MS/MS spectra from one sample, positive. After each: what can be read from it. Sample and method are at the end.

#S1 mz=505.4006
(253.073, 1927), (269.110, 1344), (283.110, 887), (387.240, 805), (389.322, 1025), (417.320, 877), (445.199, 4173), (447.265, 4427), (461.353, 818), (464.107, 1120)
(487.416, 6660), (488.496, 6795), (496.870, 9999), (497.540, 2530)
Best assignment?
Tentative composition C30H53N2O4+. A better scan would help confirm this. Much of the strong signal is not assigned to this ion. Elutes at 27.8 min.

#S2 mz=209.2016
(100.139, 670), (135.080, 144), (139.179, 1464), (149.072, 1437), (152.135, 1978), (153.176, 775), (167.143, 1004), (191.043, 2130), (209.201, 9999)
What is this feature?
The ion is C13H25N2+. A better scan would help confirm this. Elutes at 27.9 min.

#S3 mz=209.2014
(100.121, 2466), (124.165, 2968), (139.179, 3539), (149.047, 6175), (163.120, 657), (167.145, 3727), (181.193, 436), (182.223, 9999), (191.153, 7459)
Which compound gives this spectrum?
The ion is C13H25N2+. A better scan would help confirm this. Elutes at 27.2 min.

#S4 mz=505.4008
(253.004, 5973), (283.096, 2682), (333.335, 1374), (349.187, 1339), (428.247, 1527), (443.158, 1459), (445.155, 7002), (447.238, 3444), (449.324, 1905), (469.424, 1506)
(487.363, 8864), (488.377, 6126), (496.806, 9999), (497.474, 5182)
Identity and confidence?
Tentative composition C30H53N2O4+. A better scan would help confirm this. Elutes at 27.4 min.

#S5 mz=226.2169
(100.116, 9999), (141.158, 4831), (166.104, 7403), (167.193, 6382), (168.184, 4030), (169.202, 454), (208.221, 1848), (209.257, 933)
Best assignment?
Tentative composition C14H28NO+. A better scan would help confirm this. Elutes at 27.2 min.

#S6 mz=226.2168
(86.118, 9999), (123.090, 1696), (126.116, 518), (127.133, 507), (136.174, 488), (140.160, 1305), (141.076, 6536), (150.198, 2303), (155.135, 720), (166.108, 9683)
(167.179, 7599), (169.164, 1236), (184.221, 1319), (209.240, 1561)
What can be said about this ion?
Tentative composition C14H28NO+. A better scan would help confirm this. Elutes at 27.7 min.

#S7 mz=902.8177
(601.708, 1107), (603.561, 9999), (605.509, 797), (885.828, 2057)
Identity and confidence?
Tentative composition C57H108NO6+. A better scan would help confirm this. Estimated probability 0.74. Elutes at 28.0 min.
Annotated peaks: m/z 603.561 C39H73NO3+•

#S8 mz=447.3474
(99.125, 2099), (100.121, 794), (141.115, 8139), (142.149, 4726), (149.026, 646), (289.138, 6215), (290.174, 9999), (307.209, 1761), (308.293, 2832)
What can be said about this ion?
Tentative composition C28H47O4+. A better scan would help confirm this. Much of the strong signal is not assigned to this ion. Elutes at 27.7 min.

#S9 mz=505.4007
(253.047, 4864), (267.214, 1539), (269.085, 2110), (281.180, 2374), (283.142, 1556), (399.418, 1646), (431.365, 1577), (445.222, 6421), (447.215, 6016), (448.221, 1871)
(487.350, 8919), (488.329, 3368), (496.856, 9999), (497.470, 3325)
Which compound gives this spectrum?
Tentative composition C30H53N2O4+. A better scan would help confirm this. Elutes at 26.9 min.

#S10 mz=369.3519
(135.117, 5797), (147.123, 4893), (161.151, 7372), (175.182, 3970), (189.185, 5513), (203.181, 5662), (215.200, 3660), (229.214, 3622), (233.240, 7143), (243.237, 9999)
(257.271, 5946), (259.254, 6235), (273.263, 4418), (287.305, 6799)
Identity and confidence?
The ion is C27H45+. A better scan would help confirm this. Much of the strong signal is not assigned to this ion. Elutes at 27.5 min.

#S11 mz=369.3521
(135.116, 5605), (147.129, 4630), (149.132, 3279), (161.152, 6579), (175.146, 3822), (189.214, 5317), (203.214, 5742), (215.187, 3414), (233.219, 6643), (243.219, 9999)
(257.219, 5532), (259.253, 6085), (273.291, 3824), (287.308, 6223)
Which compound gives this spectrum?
The ion is C27H45+. A better scan would help confirm this. Much of the strong signal is not assigned to this ion. Elutes at 27.9 min.

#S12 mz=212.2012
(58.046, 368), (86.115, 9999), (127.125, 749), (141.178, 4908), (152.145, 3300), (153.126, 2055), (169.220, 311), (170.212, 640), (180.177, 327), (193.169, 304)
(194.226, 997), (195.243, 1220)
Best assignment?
Tentative composition C13H26NO+. Elutes at 27.8 min.

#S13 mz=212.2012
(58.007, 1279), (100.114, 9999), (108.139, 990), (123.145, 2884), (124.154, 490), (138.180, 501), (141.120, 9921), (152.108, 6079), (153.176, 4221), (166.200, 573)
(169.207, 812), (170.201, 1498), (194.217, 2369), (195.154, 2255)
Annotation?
Tentative composition C13H26NO+. Elutes at 27.4 min.

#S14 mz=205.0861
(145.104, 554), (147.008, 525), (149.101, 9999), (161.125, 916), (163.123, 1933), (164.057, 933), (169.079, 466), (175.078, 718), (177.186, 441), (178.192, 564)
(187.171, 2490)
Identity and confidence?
Tentative composition C12H13O3+. A better scan would help confirm this. Much of the strong signal is not assigned to this ion. Elutes at 26.7 min.

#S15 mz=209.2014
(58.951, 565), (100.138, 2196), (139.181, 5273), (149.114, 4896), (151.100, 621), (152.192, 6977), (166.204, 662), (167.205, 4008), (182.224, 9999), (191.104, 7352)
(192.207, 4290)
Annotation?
The ion is C13H25N2+. A better scan would help confirm this. Elutes at 27.6 min.

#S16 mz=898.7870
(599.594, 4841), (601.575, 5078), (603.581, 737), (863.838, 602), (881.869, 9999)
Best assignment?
Tentative composition C57H104NO6+. A better scan would help confirm this. Much of the strong signal is not assigned to this ion. Elutes at 27.2 min.

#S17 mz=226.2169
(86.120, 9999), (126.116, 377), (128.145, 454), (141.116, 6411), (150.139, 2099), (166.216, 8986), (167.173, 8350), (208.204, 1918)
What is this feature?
Tentative composition C14H28NO+. A better scan would help confirm this. Elutes at 27.9 min.

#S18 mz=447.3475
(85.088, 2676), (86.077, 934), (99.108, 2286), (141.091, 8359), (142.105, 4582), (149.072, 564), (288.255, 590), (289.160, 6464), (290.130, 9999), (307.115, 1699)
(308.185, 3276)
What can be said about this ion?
Tentative composition C28H47O4+. Much of the strong signal is not assigned to this ion. Elutes at 26.8 min.

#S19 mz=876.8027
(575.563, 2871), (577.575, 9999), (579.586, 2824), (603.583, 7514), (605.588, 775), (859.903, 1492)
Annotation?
The ion is C55H106NO6+. A better scan would help confirm this. Elutes at 28.1 min.

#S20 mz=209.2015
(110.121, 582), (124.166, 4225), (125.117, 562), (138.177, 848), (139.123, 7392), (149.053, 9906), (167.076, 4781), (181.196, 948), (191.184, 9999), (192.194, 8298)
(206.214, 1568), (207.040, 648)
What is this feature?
The ion is C13H25N2+. A better scan would help confirm this. Elutes at 26.6 min.

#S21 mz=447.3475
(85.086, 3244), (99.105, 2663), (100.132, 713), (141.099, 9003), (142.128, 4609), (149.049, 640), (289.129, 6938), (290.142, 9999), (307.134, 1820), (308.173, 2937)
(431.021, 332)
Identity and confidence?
Tentative composition C28H47O4+. A better scan would help confirm this. Much of the strong signal is not assigned to this ion. Elutes at 27.3 min.

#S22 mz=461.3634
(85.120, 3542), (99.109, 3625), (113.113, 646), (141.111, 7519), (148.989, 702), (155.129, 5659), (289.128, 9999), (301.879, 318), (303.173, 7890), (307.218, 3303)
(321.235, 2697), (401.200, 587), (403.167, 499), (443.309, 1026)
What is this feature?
Tentative composition C29H49O4+. Another ion of the same compound would help confirm this. Much of the strong signal is not assigned to this ion. Elutes at 27.0 min.

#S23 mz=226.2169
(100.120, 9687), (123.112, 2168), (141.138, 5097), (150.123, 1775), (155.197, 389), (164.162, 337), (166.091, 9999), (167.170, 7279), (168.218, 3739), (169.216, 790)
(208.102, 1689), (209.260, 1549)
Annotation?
Tentative composition C14H28NO+. A better scan would help confirm this. Elutes at 26.9 min.

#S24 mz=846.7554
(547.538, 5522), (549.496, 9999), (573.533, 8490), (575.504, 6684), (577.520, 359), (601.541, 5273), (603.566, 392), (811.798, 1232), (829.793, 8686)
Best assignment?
The ion is C53H100NO6+. A better scan would help confirm this. Elutes at 27.1 min.

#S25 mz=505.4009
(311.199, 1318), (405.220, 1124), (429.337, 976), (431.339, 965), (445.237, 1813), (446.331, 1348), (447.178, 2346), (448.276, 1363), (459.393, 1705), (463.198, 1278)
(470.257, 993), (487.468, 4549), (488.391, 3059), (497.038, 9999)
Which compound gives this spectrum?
Tentative composition C30H53N2O4+. A better scan would help confirm this. Elutes at 27.9 min.

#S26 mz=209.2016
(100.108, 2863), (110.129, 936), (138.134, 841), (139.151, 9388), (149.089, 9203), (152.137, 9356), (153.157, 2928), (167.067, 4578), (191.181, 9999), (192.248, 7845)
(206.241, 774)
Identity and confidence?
The ion is C13H25N2+. A better scan would help confirm this. Elutes at 27.7 min.

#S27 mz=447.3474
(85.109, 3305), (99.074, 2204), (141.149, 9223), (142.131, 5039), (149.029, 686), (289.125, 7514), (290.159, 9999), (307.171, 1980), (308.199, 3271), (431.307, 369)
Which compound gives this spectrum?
Tentative composition C28H47O4+. A better scan would help confirm this. Much of the strong signal is not assigned to this ion. Elutes at 27.8 min.

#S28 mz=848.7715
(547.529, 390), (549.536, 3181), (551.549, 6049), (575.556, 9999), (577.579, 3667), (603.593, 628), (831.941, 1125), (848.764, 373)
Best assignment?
The ion is C53H102NO6+. A better scan would help confirm this. Elutes at 27.7 min.

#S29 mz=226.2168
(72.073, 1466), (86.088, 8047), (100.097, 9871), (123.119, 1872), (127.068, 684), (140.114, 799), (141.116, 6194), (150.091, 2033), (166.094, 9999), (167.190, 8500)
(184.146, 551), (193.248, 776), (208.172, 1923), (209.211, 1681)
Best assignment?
Tentative composition C14H28NO+. A better scan would help confirm this. Elutes at 26.7 min.

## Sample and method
Acquired on: LTQ Velos ETD
Run type: pooled QC
Method: LC-MS/MS lipidomics, positive mode
Dataset: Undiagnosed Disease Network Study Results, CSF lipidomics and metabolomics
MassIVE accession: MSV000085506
